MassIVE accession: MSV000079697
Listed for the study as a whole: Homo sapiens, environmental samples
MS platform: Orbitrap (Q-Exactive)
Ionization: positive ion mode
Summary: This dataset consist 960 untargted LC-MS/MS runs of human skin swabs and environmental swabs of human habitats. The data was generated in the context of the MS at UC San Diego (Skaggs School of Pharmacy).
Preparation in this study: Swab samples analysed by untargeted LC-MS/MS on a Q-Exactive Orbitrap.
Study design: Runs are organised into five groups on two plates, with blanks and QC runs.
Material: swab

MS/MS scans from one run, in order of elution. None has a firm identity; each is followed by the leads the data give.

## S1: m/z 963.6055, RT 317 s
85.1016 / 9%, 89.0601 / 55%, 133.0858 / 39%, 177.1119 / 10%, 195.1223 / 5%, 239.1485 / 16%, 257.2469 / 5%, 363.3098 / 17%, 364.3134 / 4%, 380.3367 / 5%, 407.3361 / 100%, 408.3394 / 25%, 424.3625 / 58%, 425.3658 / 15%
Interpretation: Low-mass fragments fit 133.0858 C6H13O3+, 89.0601 C4H9O2+, 85.1016 C6H13+. Often a marker: 133.0858 (polyethylene glycol unit), 89.0601 (polyethylene glycol unit); isomers are possible. No formula scored well. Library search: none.

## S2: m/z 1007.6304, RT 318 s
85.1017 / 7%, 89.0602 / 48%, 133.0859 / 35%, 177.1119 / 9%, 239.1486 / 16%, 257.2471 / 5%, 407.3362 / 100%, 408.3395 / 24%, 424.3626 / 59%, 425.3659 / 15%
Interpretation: Low-mass fragments fit 133.0859 C6H13O3+, 89.0602 C4H9O2+, 85.1017 C6H13+. Often a marker: 133.0859 (polyethylene glycol unit), 89.0602 (polyethylene glycol unit); isomers are possible. No formula scored well. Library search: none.

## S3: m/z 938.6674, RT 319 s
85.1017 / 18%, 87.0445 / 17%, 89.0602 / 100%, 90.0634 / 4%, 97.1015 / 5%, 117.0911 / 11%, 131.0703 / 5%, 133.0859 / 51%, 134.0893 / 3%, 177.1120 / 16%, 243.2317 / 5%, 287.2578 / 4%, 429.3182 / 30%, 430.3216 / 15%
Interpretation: Low-mass fragments fit 133.0859 C6H13O3+, 117.0911 C6H13O2+, 89.0602 C4H9O2+, 87.0445 C4H7O2+, 85.1017 C6H13+. Often a marker: 133.0859 (polyethylene glycol unit), 89.0602 (polyethylene glycol unit); isomers are possible. No formula scored well. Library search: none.

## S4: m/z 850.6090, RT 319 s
85.1017 / 18% C6H13+, 87.0445 / 15% C4H7O2+, 89.0601 / 100% C4H9O2+, 90.0634 / 4%, 97.1016 / 4%, 117.0911 / 11% C6H13O2+, 131.0703 / 5% C6H11O3+, 133.0859 / 52% C6H13O3+, 134.0892 / 4%, 177.1119 / 16% C8H17O4+, 221.1379 / 3%, 243.2315 / 5% C15H31O2+, 287.2573 / 3%
Interpretation: Tentatively CCCCCCCCCCCOCCOCCOCCOCCOCCOCCOCCOCCOCCOCCOCCOCCOCCOCCOCCO or a related isomer (C41H84O16, [M+NH4]+).
Chance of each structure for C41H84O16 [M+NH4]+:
  CCCCCCCCCCCOCCOCCOCCOCCOCCOCCOCCOCCOCCOCCOCCOCCOCCOCCOCCO, p=40%
  none of these, p=60%

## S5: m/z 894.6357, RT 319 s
85.1017 / 18% C6H13+, 87.0446 / 18% C4H7O2+, 89.0602 / 100% C4H9O2+, 90.0634 / 4%, 97.1015 / 4%, 117.0912 / 12% C6H13O2+, 131.0703 / 5% C6H11O3+, 133.0859 / 52% C6H13O3+, 134.0892 / 4%, 177.1120 / 18% C8H17O4+, 221.1376 / 3%, 243.2314 / 5% C15H31O2+, 287.2577 / 3%, 447.3458 / 3%
Interpretation: [M+NH4]+ of C43H88O17; probably CCCCCCCCCCCOCCOCCOCCOCCOCCOCCOCCOCCOCCOCCOCCOCCOCCOCCOCCOCCO or a near isomer. Class: Organooxygen compounds.
Chance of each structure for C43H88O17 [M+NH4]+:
  CCCCCCCCCCCOCCOCCOCCOCCOCCOCCOCCOCCOCCOCCOCCOCCOCCOCCOCCOCCO, p=70%
  none of these, p=30%

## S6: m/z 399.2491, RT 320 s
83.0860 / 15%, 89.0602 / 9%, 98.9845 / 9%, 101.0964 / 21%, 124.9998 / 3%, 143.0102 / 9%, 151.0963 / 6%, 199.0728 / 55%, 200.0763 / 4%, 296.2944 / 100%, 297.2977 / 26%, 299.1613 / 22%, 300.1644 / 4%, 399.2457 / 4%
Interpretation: [M+H]+ of C18H39O7P, probably Tri(butoxyethyl)phosphate, CCCCOCCOP(=O)(OCCOCCCC)OCCOCCCC.

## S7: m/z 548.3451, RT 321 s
85.1017 / 16% C6H13+, 89.0601 / 100% C4H9O2+, 90.0633 / 4%, 97.1015 / 4% C7H13+, 117.0911 / 3%, 133.0859 / 54% C6H13O3+, 134.0892 / 4%, 177.1119 / 18% C8H17O4+, 257.2470 / 9% C16H33O2+, 283.1746 / 15% C12H27O7+, 301.2732 / 4% C18H37O3+, 451.3623 / 52% C24H51O7+, 452.3656 / 17%, 468.3888 / 6%
Interpretation: Tentatively CCCCCCCCCCCCOCCOCCOCCOCCOCCOCCOS(=O)(=O)O or a related isomer (C24H50O10S, [M+NH4]+).
Chance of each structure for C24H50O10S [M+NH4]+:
  CCCCCCCCCCCCOCCOCCOCCOCCOCCOCCOS(=O)(=O)O, p=70%
  none of these, p=30%

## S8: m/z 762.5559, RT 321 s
85.1017 / 17% C6H13+, 87.0445 / 13% C4H7O2+, 89.0602 / 100% C4H9O2+, 90.0634 / 4%, 97.1015 / 4%, 117.0911 / 10% C6H13O2+, 131.0702 / 4% C6H11O3+, 133.0859 / 55% C6H13O3+, 134.0892 / 4%, 177.1119 / 18% C8H17O4+, 221.1380 / 4%, 243.2316 / 6% C15H31O2+, 287.2575 / 4% C17H35O3+, 762.5568 / 4% precursor
Interpretation: Ion formula probably C37H80NO14+.
Chance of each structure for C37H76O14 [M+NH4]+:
  CCCCCCCCCCOCC(C)OCCOCCOCCOCCOCCOCCOCCOCCOCCOCCOCCOCCO (in silico), p=12%
  CCCCCCCCCCCOCCOCCOCCOCCOCCOCCOCCOCCOCCOCCOCCOCCOCCO, p=3%
  none of these, p=85%

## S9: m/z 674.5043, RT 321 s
85.1017 / 19% C6H13+, 87.0445 / 8% C4H7O2+, 89.0602 / 100% C4H9O2+, 90.0634 / 4%, 99.1172 / 4%, 117.0912 / 9% C6H13O2+, 133.0859 / 57% C6H13O3+, 134.0893 / 4%, 155.1792 / 4% C11H23+, 177.1119 / 20% C8H17O4+, 221.1381 / 4% C10H21O5+, 243.2316 / 7% C15H31O2+, 287.2578 / 5% C17H35O3+, 657.4778 / 4%
Interpretation: Tentatively CCCCCCCCCCCOCCOCCOCCOCCOCCOCCOCCOCCOCCOCCOCCO or a related isomer (C33H68O12, [M+NH4]+).
Chance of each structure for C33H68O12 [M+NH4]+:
  CCCCCCCCCCCOCCOCCOCCOCCOCCOCCOCCOCCOCCOCCOCCO, p=62%
  none of these, p=38%

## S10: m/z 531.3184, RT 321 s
85.1017 / 17% C6H13+, 89.0602 / 100% C4H9O2+, 90.0634 / 5%, 97.1015 / 6% C7H13+, 117.0912 / 3%, 133.0859 / 50% C6H13O3+, 134.0892 / 4%, 177.1119 / 16% C8H17O4+, 257.2470 / 7% C16H33O2+, 283.1746 / 12% C12H27O7+, 451.3621 / 11% C24H51O7+, 452.3648 / 4%
Interpretation: Tentatively CCCCCCCCCCCCOCCOCCOCCOCCOCCOCCOS(=O)(=O)O or a related isomer (C24H50O10S, [M+H]+).
Chance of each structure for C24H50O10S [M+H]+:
  CCCCCCCCCCCCOCCOCCOCCOCCOCCOCCOS(=O)(=O)O, p=60%
  none of these, p=40%

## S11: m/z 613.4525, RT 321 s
85.1017 / 19% C6H13+, 87.0445 / 8% C4H7O2+, 89.0602 / 100% C4H9O2+, 90.0634 / 5%, 117.0911 / 7% C6H13O2+, 133.0859 / 47% C6H13O3+, 134.0891 / 3%, 177.1119 / 11% C8H17O4+
Interpretation: Tentatively CCCCCCCCCCCOCCOCCOCCOCCOCCOCCOCCOCCOCCOCCO or a related isomer (C31H64O11, [M+H]+).
Chance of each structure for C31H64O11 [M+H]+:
  CCCCCCCCCCCOCCOCCOCCOCCOCCOCCOCCOCCOCCOCCO, p=58%
  none of these, p=42%

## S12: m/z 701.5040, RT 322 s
85.1017 / 19% C6H13+, 87.0445 / 11% C4H7O2+, 89.0602 / 100% C4H9O2+, 90.0634 / 4%, 97.1016 / 4% C7H13+, 117.0911 / 10% C6H13O2+, 131.0703 / 3%, 133.0859 / 51% C6H13O3+, 134.0892 / 3%, 163.0751 / 11% C10H11O2+, 177.1120 / 14% C8H17O4+, 227.2001 / 5% C14H27O2+, 243.2316 / 3%, 605.4229 / 9%
Interpretation: Ion formula probably C35H73O13+.
Chance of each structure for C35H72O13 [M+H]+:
  CCCCCCCCCCCOCCOCCOCCOCCOCCOCCOCCOCCOCCOCCOCCOCCO, p=40%
  none of these, p=60%

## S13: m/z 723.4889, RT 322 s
85.1017 / 3% C6H13+, 87.0444 / 2% C4H7O2+, 89.0601 / 21% C4H9O2+, 97.1015 / 2% C7H13+, 117.0911 / 2% C6H13O2+, 125.0959 / 2%, 133.0858 / 13% C6H13O3+, 177.1119 / 5% C8H17O4+, 184.0731 / 5% C9H12O4+•, 227.1272 / 3% C12H19O4+, 257.2473 / 2% C16H33O2+, 627.4674 / 5% C32H67O11+, 644.4932 / 6%, 723.4854 / 100% precursor
Interpretation: Ion formula probably C35H72NaO13+. Another ion of the same compound would help confirm this.

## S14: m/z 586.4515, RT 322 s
85.1017 / 19% C6H13+, 87.0445 / 6% C4H7O2+, 89.0601 / 100% C4H9O2+, 90.0635 / 4%, 97.1016 / 4%, 117.0911 / 7% C6H13O2+, 133.0859 / 54% C6H13O3+, 134.0892 / 4%, 155.1792 / 4%, 177.1119 / 18% C8H17O4+, 221.1380 / 4%, 243.2315 / 7% C15H31O2+, 287.2575 / 5% C17H35O3+, 569.4253 / 6% C29H61O10+
Interpretation: Tentatively CCCCCCCCCCCOCCOCCOCCOCCOCCOCCOCCOCCOCCO or a related isomer (C29H60O10, [M+NH4]+).
Chance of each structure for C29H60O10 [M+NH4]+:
  CCCCCCCCCCCOCCOCCOCCOCCOCCOCCOCCOCCOCCO, p=60%
  none of these, p=40%

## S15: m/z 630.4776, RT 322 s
85.1017 / 19% C6H13+, 87.0445 / 7% C4H7O2+, 89.0602 / 100% C4H9O2+, 90.0634 / 4%, 97.1015 / 4%, 99.1171 / 4%, 117.0911 / 8% C6H13O2+, 133.0859 / 57% C6H13O3+, 134.0892 / 4%, 177.1119 / 19% C8H17O4+, 221.1379 / 4%, 243.2314 / 7% C15H31O2+, 287.2575 / 4% C17H35O3+, 613.4511 / 5% C31H65O11+
Interpretation: Tentatively CCCCCCCCCCCOCCOCCOCCOCCOCCOCCOCCOCCOCCOCCO or a related isomer (C31H64O11, [M+NH4]+). Class: Organooxygen compounds.
Chance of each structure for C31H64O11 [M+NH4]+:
  CCCCCCCCCCCOCCOCCOCCOCCOCCOCCOCCOCCOCCOCCO, p=58%
  none of these, p=42%

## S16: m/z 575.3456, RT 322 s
85.1016 / 18% C6H13+, 87.0445 / 4%, 89.0601 / 100% C4H9O2+, 90.0634 / 4%, 97.1015 / 4% C7H13+, 99.1171 / 3%, 117.0911 / 5% C6H13O2+, 133.0859 / 53% C6H13O3+, 134.0891 / 4%, 177.1119 / 15% C8H17O4+, 257.2468 / 5% C16H33O2+, 301.2727 / 3%, 327.2008 / 7% C14H31O8+, 495.3890 / 5% C26H55O8+
Interpretation: Tentatively CCCCCCCCCCCCOCCOCCOCCOCCOCCOCCOCCOS(=O)(=O)O or a related isomer (C26H54O11S, [M+H]+).
Chance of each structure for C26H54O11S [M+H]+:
  CCCCCCCCCCCCOCCOCCOCCOCCOCCOCCOCCOS(=O)(=O)O, p=60%
  none of these, p=40%

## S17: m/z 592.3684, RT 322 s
85.1016 / 17% C6H13+, 89.0602 / 100% C4H9O2+, 117.0911 / 6% C6H13O2+, 133.0859 / 62% C6H13O3+, 134.0892 / 5%, 177.1119 / 20% C8H17O4+, 221.1381 / 5% C10H21O5+, 257.2470 / 10% C16H33O2+, 301.2732 / 8% C18H37O3+, 327.2006 / 12% C14H31O8+, 495.3885 / 51% C26H55O8+, 496.3919 / 19%, 512.4151 / 17%, 513.4183 / 6%
Interpretation: Tentatively CCCCCCCCCCCCOCCOCCOCCOCCOCCOCCOCCOS(=O)(=O)O or a related isomer (C26H54O11S, [M+NH4]+).
Chance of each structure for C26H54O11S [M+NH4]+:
  CCCCCCCCCCCCOCCOCCOCCOCCOCCOCCOCCOS(=O)(=O)O, p=57%
  none of these, p=43%

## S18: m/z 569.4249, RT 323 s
85.1016 / 19% C6H13+, 87.0445 / 7% C4H7O2+, 89.0601 / 100% C4H9O2+, 90.0634 / 5%, 97.1015 / 3%, 117.0911 / 6% C6H13O2+, 133.0859 / 47% C6H13O3+, 134.0891 / 3%, 177.1119 / 12% C8H17O4+, 227.2001 / 3%
Interpretation: Tentatively CCCCCCCCCCCOCCOCCOCCOCCOCCOCCOCCOCCOCCO or a related isomer (C29H60O10, [M+H]+).
Chance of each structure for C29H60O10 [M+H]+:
  CCCCCCCCCCCOCCOCCOCCOCCOCCOCCOCCOCCOCCO, p=51%
  none of these, p=49%

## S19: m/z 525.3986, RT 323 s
85.1017 / 20% C6H13+, 87.0445 / 5% C4H7O2+, 89.0602 / 100% C4H9O2+, 90.0634 / 5%, 97.1016 / 3%, 99.1172 / 3%, 117.0912 / 5% C6H13O2+, 133.0859 / 45% C6H13O3+, 134.0893 / 3%, 177.1120 / 11% C8H17O4+
Interpretation: Ion formula probably C27H57O9+. Class: Organooxygen compounds.

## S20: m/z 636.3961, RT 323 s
85.1017 / 16% C6H13+, 87.0446 / 5% C4H7O2+, 89.0602 / 100% C4H9O2+, 117.0911 / 7% C6H13O2+, 133.0859 / 57% C6H13O3+, 177.1119 / 19% C8H17O4+, 221.1380 / 4% C10H21O5+, 257.2471 / 10% C16H33O2+, 301.2732 / 6% C18H37O3+, 371.2271 / 8% C16H35O9+, 539.4147 / 32% C28H59O9+, 540.4179 / 11%, 556.4412 / 17%, 557.4442 / 7%
Interpretation: [M+NH4]+ of C28H58O12S; probably CCCCCCCCCCCCOCCOCCOCCOCCOCCOCCOCCOCCOS(=O)(=O)O or a near isomer.
Chance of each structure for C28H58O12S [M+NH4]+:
  CCCCCCCCCCCCOCCOCCOCCOCCOCCOCCOCCOCCOS(=O)(=O)O, p=71%
  none of these, p=29%

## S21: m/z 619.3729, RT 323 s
85.1017 / 17% C6H13+, 87.0445 / 5% C4H7O2+, 89.0602 / 100% C4H9O2+, 90.0634 / 5%, 97.1016 / 4%, 117.0912 / 6% C6H13O2+, 133.0859 / 54% C6H13O3+, 134.0892 / 4%, 177.1119 / 17% C8H17O4+, 221.1380 / 3%, 257.2471 / 6% C16H33O2+, 301.2733 / 3%, 371.2271 / 4%, 539.4151 / 3%
Interpretation: Tentatively CCCCCCCCCCCCOCCOCCOCCOCCOCCOCCOCCOCCOS(=O)(=O)O or a related isomer (C28H58O12S, [M+H]+). Class: Organic sulfuric acids and derivatives.
Chance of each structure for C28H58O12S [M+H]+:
  CCCCCCCCCCCCOCCOCCOCCOCCOCCOCCOCCOCCOS(=O)(=O)O, p=60%
  none of these, p=40%

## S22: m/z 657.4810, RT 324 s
85.1017 / 19% C6H13+, 87.0445 / 11% C4H7O2+, 89.0602 / 100% C4H9O2+, 95.0859 / 6% C7H11+, 97.1015 / 7% C7H13+, 107.0858 / 6% C8H11+, 109.1014 / 6% C8H13+, 117.0912 / 9% C6H13O2+, 125.0960 / 5%, 133.0859 / 49% C6H13O3+, 177.1120 / 14% C8H17O4+, 227.2001 / 11% C14H27O2+, 561.3964 / 46%, 562.3999 / 12%
Interpretation: Ion formula probably C33H69O12+. A better scan would help confirm this.
Chance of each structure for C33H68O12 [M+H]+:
  CCCCCCCCCCCOCCOCCOCCOCCOCCOCCOCCOCCOCCOCCOCCO, p=28%
  none of these, p=72%

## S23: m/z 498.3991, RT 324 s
85.1017 / 19% C6H13+, 89.0602 / 100% C4H9O2+, 90.0634 / 5%, 99.1172 / 4%, 117.0911 / 5% C6H13O2+, 133.0859 / 55% C6H13O3+, 134.0893 / 4%, 155.1792 / 4%, 177.1120 / 17% C8H17O4+, 243.2316 / 7% C15H31O2+, 287.2576 / 4%, 327.2009 / 10% C14H31O8+, 481.3731 / 13% C25H53O8+, 482.3769 / 5%
Interpretation: Tentatively CCCCCCCCCCCOCCOCCOCCOCCOCCOCCOCCO or a related isomer (C25H52O8, [M+NH4]+).
Chance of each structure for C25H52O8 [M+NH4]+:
  CCCCCCCCCCCOCCOCCOCCOCCOCCOCCOCCO, p=56%
  none of these, p=44%

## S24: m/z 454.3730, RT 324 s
85.1017 / 18% C6H13+, 89.0602 / 100% C4H9O2+, 90.0634 / 5%, 97.1016 / 3%, 99.1171 / 3%, 133.0859 / 52% C6H13O3+, 134.0892 / 4%, 155.1793 / 3%, 177.1119 / 16% C8H17O4+, 243.2315 / 7% C15H31O2+, 283.1747 / 15% C12H27O7+, 437.3467 / 18% C23H49O7+, 438.3501 / 6%
Interpretation: Tentatively CCCCCCCCCCCOCCOCCOCCOCCOCCOCCO or a related isomer (C23H48O7, [M+NH4]+).
Chance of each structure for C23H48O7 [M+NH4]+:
  CCCCCCCCCCCOCCOCCOCCOCCOCCOCCO, p=66%
  none of these, p=34%

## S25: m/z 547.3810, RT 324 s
85.1017 / 2% C6H13+, 89.0601 / 15% C4H9O2+, 97.1014 / 1% C7H13+, 99.1173 / 1% C7H15+, 117.0911 / 1%, 133.0858 / 8% C6H13O3+, 177.1118 / 3% C8H17O4+, 257.2470 / 1% C16H33O2+, 283.1746 / 2% C12H27O7+, 301.2738 / 1%, 451.3622 / 8% C24H51O7+, 452.3657 / 2%, 468.3876 / 1%, 547.3810 / 100% precursor
Interpretation: Likely formula C27H56O9 ([M+Na]+, ion C27H56NaO9+). Class: Organooxygen compounds. Another ion of the same compound would help confirm this.

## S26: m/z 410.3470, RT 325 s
85.1017 / 19% C6H13+, 89.0602 / 100%, 90.0634 / 5%, 97.1015 / 3%, 99.1171 / 3%, 133.0859 / 56%, 134.0893 / 4%, 151.0964 / 4% C6H15O4+, 177.1120 / 12%, 195.1224 / 3%, 239.1486 / 24% C10H23O6+, 243.2315 / 5%, 393.3203 / 26% C21H45O6+, 394.3238 / 8%
Interpretation: Tentatively 2-[2-[2-[2-(2-undecoxyethoxy)ethoxy]ethoxy]ethoxy]ethanol, CCCCCCCCCCCOCCOCCOCCOCCOCCO or a related isomer (C21H44O6, [M+NH4]+).
Chance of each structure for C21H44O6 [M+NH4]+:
  2-[2-[2-[2-(2-undecoxyethoxy)ethoxy]ethoxy]ethoxy]ethanol, CCCCCCCCCCCOCCOCCOCCOCCOCCO, p=66%
  CC(C)CCCCCCCCOCCOCCOCCOCCOCCO, p=5%
  none of these, p=29%

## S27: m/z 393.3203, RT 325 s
85.1017 / 20% C6H13+, 89.0602 / 100%, 90.0635 / 5%, 133.0859 / 46%, 134.0893 / 3%, 151.0964 / 3%, 177.1119 / 7%, 195.1225 / 3%, 239.1486 / 11% C10H23O6+
Interpretation: Tentatively 2-[2-[2-[2-(2-undecoxyethoxy)ethoxy]ethoxy]ethoxy]ethanol, CCCCCCCCCCCOCCOCCOCCOCCOCCO or a related isomer (C21H44O6, [M+H]+). Class: Organooxygen compounds.
Chance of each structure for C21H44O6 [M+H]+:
  2-[2-[2-[2-(2-undecoxyethoxy)ethoxy]ethoxy]ethoxy]ethanol, CCCCCCCCCCCOCCOCCOCCOCCOCCO, p=52%
  CCCCCCCCC(C)COCCOCCOCCOCCOCCO, p=4%
  CCCCCCCC(C)CCOCCOCCOCCOCCOCCO, p=3%
  CCCCCCC(C)CCCOCCOCCOCCOCCOCCO, p=3%
  none of these, p=38%

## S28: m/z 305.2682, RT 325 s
85.1017 / 20% C6H13+, 89.0602 / 100%, 90.0634 / 5%, 107.0706 / 5% C4H11O3+, 133.0859 / 19%, 151.0963 / 32% C6H15O4+
Interpretation: Tentatively 2-[2-(2-undecoxyethoxy)ethoxy]ethanol, CCCCCCCCCCCOCCOCCOCCO or a related isomer (C17H36O4, [M+H]+).
Chance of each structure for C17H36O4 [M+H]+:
  2-[2-(2-undecoxyethoxy)ethoxy]ethanol, CCCCCCCCCCCOCCOCCOCCO, p=68%
  2-[2-[2-(2-methyldecoxy)ethoxy]ethoxy]ethanol, CCCCCCCCC(C)COCCOCCOCCO, p=4%
  none of these, p=28%

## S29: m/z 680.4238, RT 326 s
85.1017 / 17% C6H13+, 87.0445 / 7% C4H7O2+, 89.0602 / 100% C4H9O2+, 117.0911 / 8% C6H13O2+, 133.0859 / 60% C6H13O3+, 177.1119 / 21% C8H17O4+, 221.1380 / 5% C10H21O5+, 257.2471 / 10% C16H33O2+, 301.2733 / 7% C18H37O3+, 415.2530 / 5% C18H39O10+, 583.4410 / 25% C30H63O10+, 584.4442 / 10%, 600.4673 / 21%, 601.4707 / 9%
Interpretation: Tentatively CCCCCCCCCCCCOCCOCCOCCOCCOCCOCCOCCOCCOCCOS(=O)(=O)O or a related isomer (C30H62O13S, [M+NH4]+). Class: Organic sulfuric acids and derivatives.
Chance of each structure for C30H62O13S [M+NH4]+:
  CCCCCCCCCCCCOCCOCCOCCOCCOCCOCCOCCOCCOCCOS(=O)(=O)O, p=53%
  none of these, p=47%
